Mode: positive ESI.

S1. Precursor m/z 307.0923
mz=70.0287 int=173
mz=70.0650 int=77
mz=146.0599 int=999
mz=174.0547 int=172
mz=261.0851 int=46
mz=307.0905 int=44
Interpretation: [M+H]+ of C14H14N2O6; best candidate, uncertain: 2-oxindole-3-acetyl-aspartic acid, O=C(O)CC(NC(=O)CC1C(=O)Nc2ccccc21)C(=O)O. Class: Carboxylic acids and derivatives. (p = 0.66). It comes off at 3.4 min.
Fragment ions: 70.0287 = C3H4NO+; 70.0650 = C4H8N+; 146.0599 = C9H8NO+; 174.0547 = C10H8NO2+; 307.0905 = C14H15N2O6+ precursor
Candidates for C14H14N2O6 [M+H]+, with the chance of each: 2-oxindole-3-acetyl-aspartic acid, O=C(O)CC(NC(=O)CC1C(=O)Nc2ccccc21)C(=O)O (66%); something else (34%)

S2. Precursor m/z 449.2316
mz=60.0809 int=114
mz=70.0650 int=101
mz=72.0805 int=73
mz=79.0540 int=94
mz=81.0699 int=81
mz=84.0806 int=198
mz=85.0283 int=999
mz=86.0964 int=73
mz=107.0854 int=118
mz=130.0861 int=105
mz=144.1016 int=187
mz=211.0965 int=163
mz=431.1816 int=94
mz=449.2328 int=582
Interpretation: By mass alone: 144.1016 C7H14NO2+, 130.0861 C6H12NO2+, 107.0854 C8H11+, 86.0964 C5H12N+, 85.0283 C4H5O2+, 84.0806 C5H10N+, 81.0699 C6H9+, 79.0540 C6H7+, 72.0805 C4H10N+, 70.0650 C4H8N+, 60.0809 C3H10N+. Often a marker: 85.0283 (the acylcarnitine marker), 84.0806 (lysine or pipecolate immonium); isomers are possible. Formula candidates: C20H37N2O7S+ (score 0.10, explains 95%). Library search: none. It comes off at 3.4 min.

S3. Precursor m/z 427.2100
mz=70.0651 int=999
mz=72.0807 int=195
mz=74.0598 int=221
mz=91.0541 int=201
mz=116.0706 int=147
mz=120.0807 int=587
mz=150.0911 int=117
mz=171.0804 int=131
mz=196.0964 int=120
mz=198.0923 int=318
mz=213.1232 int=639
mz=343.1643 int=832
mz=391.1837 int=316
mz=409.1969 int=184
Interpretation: By mass alone: 150.0911 C9H12NO+, 120.0807 C8H10N+, 116.0706 C5H10NO2+, 91.0541 C7H7+, 74.0598 C3H8NO+, 72.0807 C4H10N+, 70.0651 C4H8N+. Often a marker: 120.0807 (phenylalanine immonium), 91.0541 (benzyl or tropylium), 70.0651 (proline immonium); isomers are possible. No formula scored well. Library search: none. It comes off at 3.5 min.

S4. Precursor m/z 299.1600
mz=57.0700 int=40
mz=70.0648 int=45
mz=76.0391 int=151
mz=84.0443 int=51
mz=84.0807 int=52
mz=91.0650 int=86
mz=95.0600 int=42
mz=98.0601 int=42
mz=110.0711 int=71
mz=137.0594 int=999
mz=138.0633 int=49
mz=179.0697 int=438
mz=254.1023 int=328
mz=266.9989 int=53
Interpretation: Ion formula probably C14H23N2O5+. (p = 0.65). It comes off at 3.5 min.
Fragment ions: 57.0700 = C4H9+; 70.0648 = C4H8N+; 76.0391 = C2H6NO2+; 84.0443 = C4H6NO+; 84.0807 = C5H10N+; 95.0600 = C5H7N2+; 98.0601 = C5H8NO+; 137.0594 = C8H9O2+; 179.0697 = C10H11O3+; 254.1023 = C12H16NO5+

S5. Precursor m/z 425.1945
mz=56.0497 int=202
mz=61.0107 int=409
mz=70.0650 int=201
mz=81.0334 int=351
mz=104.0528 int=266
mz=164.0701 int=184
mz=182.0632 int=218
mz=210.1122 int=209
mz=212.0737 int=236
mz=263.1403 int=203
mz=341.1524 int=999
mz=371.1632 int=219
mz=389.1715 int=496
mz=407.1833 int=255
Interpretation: Precursor loses H2O to 407.1833, 3 H2O to 371.1632. By mass alone: 81.0334 C5H5O+, 70.0650 C4H8N+, 56.0497 C3H6N+. Often a marker: 70.0650 (proline immonium); isomers are possible. No formula scored well. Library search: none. It comes off at 3.5 min.

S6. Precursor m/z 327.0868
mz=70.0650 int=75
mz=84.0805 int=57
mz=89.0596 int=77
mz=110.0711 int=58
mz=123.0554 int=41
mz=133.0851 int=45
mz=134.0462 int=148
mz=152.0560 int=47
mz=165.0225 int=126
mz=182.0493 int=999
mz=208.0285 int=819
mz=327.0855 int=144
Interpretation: Ion C11H15N6O4S+, likely [M+H]+ of C11H14N6O4S; structure open. (p = 0.74). It comes off at 3.7 min.
Fragment ions: 70.0650 = C4H8N+; 84.0805 = C5H10N+; 89.0596 = C4H9O2+; 110.0711 = C5H8N3+; 123.0554 = C6H7N2O+; 134.0462 = C5H4N5+; 152.0560 = C5H6N5O+; 165.0225 = C6H5N4S+; 182.0493 = C6H8N5S+; 208.0285 = C7H6N5OS+; 327.0855 = C11H15N6O4S+ precursor
Candidates for C11H14N6O4S [M+H]+, with the chance of each: CSc1nc(NC(=O)NC(C(=O)O)C(C)O)c2[nH]cnc2n1 (50%); something else (50%)

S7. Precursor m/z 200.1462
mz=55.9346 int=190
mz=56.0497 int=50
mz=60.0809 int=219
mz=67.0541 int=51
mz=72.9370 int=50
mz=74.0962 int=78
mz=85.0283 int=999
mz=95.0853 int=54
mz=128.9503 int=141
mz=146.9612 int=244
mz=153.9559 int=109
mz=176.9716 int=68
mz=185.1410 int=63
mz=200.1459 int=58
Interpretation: By mass alone: 95.0853 C7H11+, 74.0962 C4H12N+, 67.0541 C5H7+, 60.0809 C3H10N+, 56.0497 C3H6N+. No formula scored well. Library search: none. It comes off at 3.7 min.

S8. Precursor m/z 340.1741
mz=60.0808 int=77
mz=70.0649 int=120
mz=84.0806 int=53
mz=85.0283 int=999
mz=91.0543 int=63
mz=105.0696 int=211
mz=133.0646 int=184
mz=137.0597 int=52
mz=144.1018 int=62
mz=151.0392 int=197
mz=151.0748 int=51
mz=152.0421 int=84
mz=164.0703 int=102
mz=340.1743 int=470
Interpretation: Ion formula probably C17H26NO6+. (p = 0.57). It comes off at 3.7 min.
Fragment ions: 60.0808 = C3H10N+; 70.0649 = C4H8N+; 84.0806 = C5H10N+; 85.0283 = C4H5O2+; 91.0543 = C7H7+; 105.0696 = C8H9+; 133.0646 = C9H9O+; 137.0597 = C8H9O2+; 144.1018 = C7H14NO2+; 151.0392 = C8H7O3+; 151.0748 = C9H11O2+; 164.0703 = C9H10NO2+; 340.1743 = C17H26NO6+ precursor

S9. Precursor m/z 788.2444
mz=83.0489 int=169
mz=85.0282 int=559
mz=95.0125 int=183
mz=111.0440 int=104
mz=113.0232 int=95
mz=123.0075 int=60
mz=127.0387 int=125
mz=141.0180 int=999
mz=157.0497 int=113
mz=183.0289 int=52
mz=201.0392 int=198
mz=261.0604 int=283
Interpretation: Ion C30H46NO23+, likely [M+NH4]+ of C30H42O23; structure open. (p = 0.84). It comes off at 3.7 min.
Fragment ions: 83.0489 = C5H7O+; 85.0282 = C4H5O2+; 95.0125 = C5H3O2+; 111.0440 = C6H7O2+; 113.0232 = C5H5O3+; 127.0387 = C6H7O3+; 141.0180 = C6H5O4+; 157.0497 = C7H9O4+; 183.0289 = C8H7O5+; 201.0392 = C8H9O6+; 261.0604 = C10H13O8+

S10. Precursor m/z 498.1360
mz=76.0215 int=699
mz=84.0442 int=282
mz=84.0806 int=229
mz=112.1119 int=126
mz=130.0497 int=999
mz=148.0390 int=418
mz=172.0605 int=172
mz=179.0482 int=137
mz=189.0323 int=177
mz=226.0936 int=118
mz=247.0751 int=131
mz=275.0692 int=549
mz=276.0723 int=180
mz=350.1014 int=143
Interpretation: Ion formula probably C20H25N4O9S+. The selected precursor is its M+1 isotope peak. (p = 0.60). It comes off at 3.9 min.

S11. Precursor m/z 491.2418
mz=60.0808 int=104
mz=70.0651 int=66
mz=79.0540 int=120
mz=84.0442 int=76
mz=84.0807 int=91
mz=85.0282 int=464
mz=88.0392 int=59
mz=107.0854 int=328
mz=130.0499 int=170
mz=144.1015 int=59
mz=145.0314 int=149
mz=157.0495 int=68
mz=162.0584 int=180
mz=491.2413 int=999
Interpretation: By mass alone: 157.0495 C7H9O4+, 144.1015 C7H14NO2+, 130.0499 C5H8NO3+, 107.0854 C8H11+, 88.0392 C3H6NO2+, 85.0282 C4H5O2+, 84.0807 C5H10N+, 84.0442 C4H6NO+, 79.0540 C6H7+, 70.0651 C4H8N+, 60.0808 C3H10N+. Often a marker: 85.0282 (the acylcarnitine marker), 84.0807 (lysine or pipecolate immonium), 84.0442 (glutamate or glutamine fragment); isomers are possible. Formula candidates: C22H39N2O8S+ (score 0.18, explains 100%). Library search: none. It comes off at 3.9 min.

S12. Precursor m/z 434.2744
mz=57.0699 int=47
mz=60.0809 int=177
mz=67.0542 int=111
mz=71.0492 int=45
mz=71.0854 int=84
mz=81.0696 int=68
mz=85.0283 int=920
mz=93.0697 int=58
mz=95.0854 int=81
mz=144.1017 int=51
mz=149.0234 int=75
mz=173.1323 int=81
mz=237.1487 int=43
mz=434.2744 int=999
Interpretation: Ion formula probably C21H40NO8+. (p = 0.54). It comes off at 3.9 min.
Fragment ions: 57.0699 = C4H9+; 60.0809 = C3H10N+; 67.0542 = C5H7+; 71.0492 = C4H7O+; 71.0854 = C5H11+; 81.0696 = C6H9+; 85.0283 = C4H5O2+; 93.0697 = C7H9+; 95.0854 = C7H11+; 144.1017 = C7H14NO2+; 149.0234 = C8H5O3+; 173.1323 = C13H17+; 237.1487 = C14H21O3+; 434.2744 = C21H40NO8+ precursor

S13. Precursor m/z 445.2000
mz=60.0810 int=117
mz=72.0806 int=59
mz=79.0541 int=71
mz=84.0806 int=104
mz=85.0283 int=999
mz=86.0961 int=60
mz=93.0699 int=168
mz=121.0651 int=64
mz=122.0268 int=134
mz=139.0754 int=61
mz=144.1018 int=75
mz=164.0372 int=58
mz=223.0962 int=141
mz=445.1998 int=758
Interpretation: Ion C20H33N2O7S+, likely [M+H]+ of C20H32N2O7S; structure open. (p = 0.77). It comes off at 4.0 min.
Fragment ions: 60.0810 = C3H10N+; 72.0806 = C4H10N+; 79.0541 = C6H7+; 84.0806 = C5H10N+; 85.0283 = C4H5O2+; 86.0961 = C5H12N+; 93.0699 = C7H9+; 121.0651 = C8H9O+; 122.0268 = C3H8NO2S+; 139.0754 = C8H11O2+; 144.1018 = C7H14NO2+; 164.0372 = C5H10NO3S+; 223.0962 = C12H15O4+; 445.1998 = C20H33N2O7S+ precursor
Candidates for C20H32N2O7S [M+H]+, with the chance of each: CC=CC=CC(CC(=O)OC(CC(=O)[O-])C[N+](C)(C)C)SCC(NC(C)=O)C(=O)O (in silico) (13%); something else (87%)

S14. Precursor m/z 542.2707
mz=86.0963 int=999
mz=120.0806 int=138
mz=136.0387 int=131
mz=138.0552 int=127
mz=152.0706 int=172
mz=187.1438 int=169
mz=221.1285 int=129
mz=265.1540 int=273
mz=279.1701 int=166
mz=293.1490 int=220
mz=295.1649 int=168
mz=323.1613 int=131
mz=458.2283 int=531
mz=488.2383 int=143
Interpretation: Ion C25H40N3O10+, likely [M+H]+ of C25H39N3O10; structure open. Class: Carboxylic acids and derivatives. (p = 0.87). It comes off at 4.1 min.
Fragment ions: 86.0963 = C5H12N+; 120.0806 = C8H10N+; 136.0387 = C7H6NO2+; 138.0552 = C7H8NO2+; 152.0706 = C8H10NO2+; 187.1438 = C9H19N2O2+; 221.1285 = C12H17N2O2+; 265.1540 = C14H21N2O3+; 279.1701 = C15H23N2O3+; 293.1490 = C15H21N2O4+; 295.1649 = C15H23N2O4+; 458.2283 = C24H32N3O6+; 488.2383 = C25H34N3O7+
Candidates for C25H39N3O10 [M+H]+, with the chance of each: CCC(C)C(NC(=O)C(NCC(=O)C(O)C(O)C(O)CO)C(C)O)C(=O)NC(Cc1ccccc1)C(=O)O (in silico) (17%); something else (83%)

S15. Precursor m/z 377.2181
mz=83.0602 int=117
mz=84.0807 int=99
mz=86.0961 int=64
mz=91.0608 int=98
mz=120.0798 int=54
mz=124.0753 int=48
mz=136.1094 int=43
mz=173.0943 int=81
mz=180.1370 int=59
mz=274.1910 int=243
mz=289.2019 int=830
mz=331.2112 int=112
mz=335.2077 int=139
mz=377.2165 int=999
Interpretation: Ion formula probably C19H29N4O4+. This ion alone may not settle the call. (p = 0.63). It comes off at 4.1 min.
Fragment ions: 83.0602 = C4H7N2+; 84.0807 = C5H10N+; 86.0961 = C5H12N+; 120.0798 = C8H10N+; 124.0753 = C7H10NO+; 274.1910 = C16H24N3O+; 289.2019 = C16H25N4O+; 331.2112 = C18H27N4O2+; 335.2077 = C17H27N4O3+; 377.2165 = C19H29N4O4+ precursor

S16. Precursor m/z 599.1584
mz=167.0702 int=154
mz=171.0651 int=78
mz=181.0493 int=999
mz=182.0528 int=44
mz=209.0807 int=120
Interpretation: Ion formula probably C26H31O16+. (p = 0.53). It comes off at 4.1 min.
Fragment ions: 167.0702 = C9H11O3+; 171.0651 = C8H11O4+; 181.0493 = C9H9O4+; 209.0807 = C11H13O4+

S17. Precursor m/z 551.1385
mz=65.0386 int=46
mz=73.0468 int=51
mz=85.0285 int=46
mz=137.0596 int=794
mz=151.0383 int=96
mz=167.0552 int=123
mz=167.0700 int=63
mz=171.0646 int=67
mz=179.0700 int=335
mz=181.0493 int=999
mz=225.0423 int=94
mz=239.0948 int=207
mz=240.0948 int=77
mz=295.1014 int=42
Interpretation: Ion C25H27O14+, likely [M+H]+ of C25H26O14; structure open. (p = 0.81). It comes off at 4.1 min.
Fragment ions: 65.0386 = C5H5+; 85.0285 = C4H5O2+; 137.0596 = C8H9O2+; 151.0383 = C8H7O3+; 167.0552 = C5H11O6+; 167.0700 = C9H11O3+; 171.0646 = C8H11O4+; 179.0700 = C10H11O3+; 181.0493 = C9H9O4+; 295.1014 = C11H19O9+

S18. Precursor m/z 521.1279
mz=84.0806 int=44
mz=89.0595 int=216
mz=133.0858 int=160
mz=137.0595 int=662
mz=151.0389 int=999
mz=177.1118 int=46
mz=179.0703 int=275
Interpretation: Ion formula probably C24H25O13+. (p = 0.60). It comes off at 4.2 min.
Fragment ions: 89.0595 = C4H9O2+; 133.0858 = C6H13O3+; 137.0595 = C8H9O2+; 151.0389 = C8H7O3+; 177.1118 = C8H17O4+; 179.0703 = C10H11O3+

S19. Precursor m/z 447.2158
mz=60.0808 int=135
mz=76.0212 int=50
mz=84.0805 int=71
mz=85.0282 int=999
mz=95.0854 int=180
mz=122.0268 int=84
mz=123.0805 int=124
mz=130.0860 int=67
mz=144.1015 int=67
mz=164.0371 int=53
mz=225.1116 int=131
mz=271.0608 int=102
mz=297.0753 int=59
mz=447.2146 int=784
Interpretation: By mass alone: 144.1015 C7H14NO2+, 130.0860 C6H12NO2+, 123.0805 C8H11O+, 95.0854 C7H11+, 85.0282 C4H5O2+, 84.0805 C5H10N+, 60.0808 C3H10N+. Often a marker: 85.0282 (the acylcarnitine marker); isomers are possible. Formula candidates: C20H35N2O7S+ (score 0.33, explains 95%). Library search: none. It comes off at 4.2 min.

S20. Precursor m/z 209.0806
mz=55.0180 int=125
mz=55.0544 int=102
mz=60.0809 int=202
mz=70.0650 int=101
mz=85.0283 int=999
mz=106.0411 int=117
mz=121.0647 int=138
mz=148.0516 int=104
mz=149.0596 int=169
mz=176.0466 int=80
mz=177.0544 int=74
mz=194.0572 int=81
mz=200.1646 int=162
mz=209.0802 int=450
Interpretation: Precursor loses C2H4O2 to 149.0596. By mass alone: 121.0647 C8H9O+, 85.0283 C4H5O2+, 70.0650 C4H8N+, 60.0809 C3H10N+, 55.0544 C4H7+, 55.0180 C3H3O+. Often a marker: 85.0283 (the acylcarnitine marker); isomers are possible. No formula scored well. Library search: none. It comes off at 4.2 min.

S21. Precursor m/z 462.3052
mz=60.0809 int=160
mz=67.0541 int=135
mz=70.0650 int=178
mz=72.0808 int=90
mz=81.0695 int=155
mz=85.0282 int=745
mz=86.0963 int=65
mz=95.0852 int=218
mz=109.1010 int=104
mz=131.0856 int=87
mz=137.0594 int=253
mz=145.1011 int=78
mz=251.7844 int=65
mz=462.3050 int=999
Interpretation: Ion C23H44NO8+, likely [M+H]+ of C23H43NO8; structure open. Class: Fatty Acyls. (p = 0.86). It comes off at 4.4 min.
Fragment ions: 60.0809 = C3H10N+; 67.0541 = C5H7+; 70.0650 = C4H8N+; 72.0808 = C4H10N+; 81.0695 = C6H9+; 85.0282 = C4H5O2+; 86.0963 = C5H12N+; 95.0852 = C7H11+; 109.1010 = C8H13+; 131.0856 = C10H11+; 137.0594 = C8H9O2+; 145.1011 = C11H13+; 462.3050 = C23H44NO8+ precursor

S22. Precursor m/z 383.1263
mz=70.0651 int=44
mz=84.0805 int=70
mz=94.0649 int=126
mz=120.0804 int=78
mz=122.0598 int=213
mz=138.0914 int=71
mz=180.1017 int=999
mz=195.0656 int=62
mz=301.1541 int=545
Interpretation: Formula candidates: C17H23N2O6S+ (score 0.74, explains 88%). Top candidate: [M+H]+ of C17H22N2O6S. Assuming C17H23N2O6S+: fragments: 301.1541 C17H21N2O3+, 195.0656 C10H11O4+, 180.1017 C10H14NO2+, 138.0914 C8H12NO+, 122.0598 C7H8NO+, 120.0804 C8H10N+, 94.0649 C6H8N+, 84.0805 C5H10N+, 70.0651 C4H8N+. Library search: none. It comes off at 4.4 min.

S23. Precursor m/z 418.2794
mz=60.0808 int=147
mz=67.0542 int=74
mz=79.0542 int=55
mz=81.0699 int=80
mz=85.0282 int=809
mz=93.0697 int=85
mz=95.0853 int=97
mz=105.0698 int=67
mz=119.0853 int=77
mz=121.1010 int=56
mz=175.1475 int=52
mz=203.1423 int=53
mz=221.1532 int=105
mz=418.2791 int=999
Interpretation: Ion C21H40NO7+, likely [M+H]+ of C21H39NO7; structure open. Class: Fatty Acyls. (p = 0.98). It comes off at 4.4 min.
Fragment ions: 60.0808 = C3H10N+; 67.0542 = C5H7+; 79.0542 = C6H7+; 81.0699 = C6H9+; 85.0282 = C4H5O2+; 93.0697 = C7H9+; 95.0853 = C7H11+; 105.0698 = C8H9+; 119.0853 = C9H11+; 121.1010 = C9H13+; 175.1475 = C13H19+; 203.1423 = C14H19O+; 221.1532 = C14H21O2+; 418.2791 = C21H40NO7+ precursor

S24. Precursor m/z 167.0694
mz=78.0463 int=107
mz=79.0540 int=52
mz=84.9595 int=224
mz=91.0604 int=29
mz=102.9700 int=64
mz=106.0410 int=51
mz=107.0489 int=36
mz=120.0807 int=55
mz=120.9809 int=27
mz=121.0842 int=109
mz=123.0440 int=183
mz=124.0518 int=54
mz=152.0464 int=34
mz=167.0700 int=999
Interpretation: Precursor loses C2H4O2 to 107.0489. By mass alone: 123.0440 C7H7O2+, 107.0489 C7H7O+, 79.0540 C6H7+. No formula scored well. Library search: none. It comes off at 4.5 min.

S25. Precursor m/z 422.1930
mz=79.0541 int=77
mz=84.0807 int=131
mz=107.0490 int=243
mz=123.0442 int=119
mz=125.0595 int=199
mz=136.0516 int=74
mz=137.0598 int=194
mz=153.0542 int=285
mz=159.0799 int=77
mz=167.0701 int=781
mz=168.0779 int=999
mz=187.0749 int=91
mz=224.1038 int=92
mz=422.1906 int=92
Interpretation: By mass alone: 153.0542 C8H9O3+, 137.0598 C8H9O2+, 125.0595 C7H9O2+, 123.0442 C7H7O2+, 107.0490 C7H7O+, 84.0807 C5H10N+, 79.0541 C6H7+. Formula candidates: C18H33NO8P+ (score 0.22, explains 97%); C23H29NNaO5+ (score 0.10, explains 97%). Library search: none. It comes off at 4.5 min.

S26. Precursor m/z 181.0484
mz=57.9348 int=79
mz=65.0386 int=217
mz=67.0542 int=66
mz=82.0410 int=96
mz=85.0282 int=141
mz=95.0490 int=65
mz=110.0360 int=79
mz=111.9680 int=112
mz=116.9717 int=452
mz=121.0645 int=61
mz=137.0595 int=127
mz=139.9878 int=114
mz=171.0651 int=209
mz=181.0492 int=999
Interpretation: Ion C9H9O4+, likely [M+H]+ of C9H8O4; structure open. (p = 0.79). It comes off at 4.5 min.
Fragment ions: 65.0386 = C5H5+; 67.0542 = C5H7+; 85.0282 = C4H5O2+; 95.0490 = C6H7O+; 110.0360 = C6H6O2+•; 137.0595 = C8H9O2+; 181.0492 = C9H9O4+ precursor

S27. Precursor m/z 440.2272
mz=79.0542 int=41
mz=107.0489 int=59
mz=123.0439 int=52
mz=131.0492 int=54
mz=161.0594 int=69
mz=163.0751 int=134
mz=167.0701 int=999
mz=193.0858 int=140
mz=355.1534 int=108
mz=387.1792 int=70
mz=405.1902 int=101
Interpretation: [M+NH4]+ of C22H30O8; best candidate, uncertain: 5,5'-Dimethoxysecoisolariciresinol, COc1cc(CC(CO)C(CO)Cc2cc(OC)c(O)c(OC)c2)cc(OC)c1O. Class: Dibenzylbutane lignans. (p = 0.53). It comes off at 4.5 min.
Fragment ions: 79.0542 = C6H7+; 107.0489 = C7H7O+; 123.0439 = C7H7O2+; 131.0492 = C9H7O+; 161.0594 = C10H9O2+; 163.0751 = C10H11O2+; 167.0701 = C9H11O3+; 193.0858 = C11H13O3+; 355.1534 = C21H23O5+; 387.1792 = C22H27O6+; 405.1902 = C22H29O7+
Candidates for C22H30O8 [M+NH4]+, with the chance of each: 5,5'-Dimethoxysecoisolariciresinol, COc1cc(CC(CO)C(CO)Cc2cc(OC)c(O)c(OC)c2)cc(OC)c1O (53%); something else (47%)

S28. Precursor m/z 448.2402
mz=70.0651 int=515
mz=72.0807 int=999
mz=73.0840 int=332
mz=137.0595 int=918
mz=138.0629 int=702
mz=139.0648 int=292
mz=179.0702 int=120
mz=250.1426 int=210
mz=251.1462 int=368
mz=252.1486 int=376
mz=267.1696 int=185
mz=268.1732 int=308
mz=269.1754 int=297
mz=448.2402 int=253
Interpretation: By mass alone: 72.0807 C4H10N+, 70.0651 C4H8N+. Often a marker: 70.0651 (proline immonium); isomers are possible. No formula scored well. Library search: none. It comes off at 4.6 min.

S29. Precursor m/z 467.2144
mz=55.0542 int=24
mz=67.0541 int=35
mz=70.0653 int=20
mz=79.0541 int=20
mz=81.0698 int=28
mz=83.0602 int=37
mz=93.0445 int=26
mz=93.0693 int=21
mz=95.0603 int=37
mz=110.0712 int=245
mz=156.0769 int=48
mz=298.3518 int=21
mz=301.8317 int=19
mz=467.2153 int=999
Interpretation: Ion formula C24H32N2NaO6+; adduct and structure open. This ion alone may not settle the call. It comes off at 4.6 min.

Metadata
Organism: Mus musculus
Instrument: Q Exactive
Material: feces
Genotype: Baat knockout
Extract: 70% methanol
Title: BAAT knockout mouse metabolome
Keywords: Mouse, bile acid, BAAT
Repository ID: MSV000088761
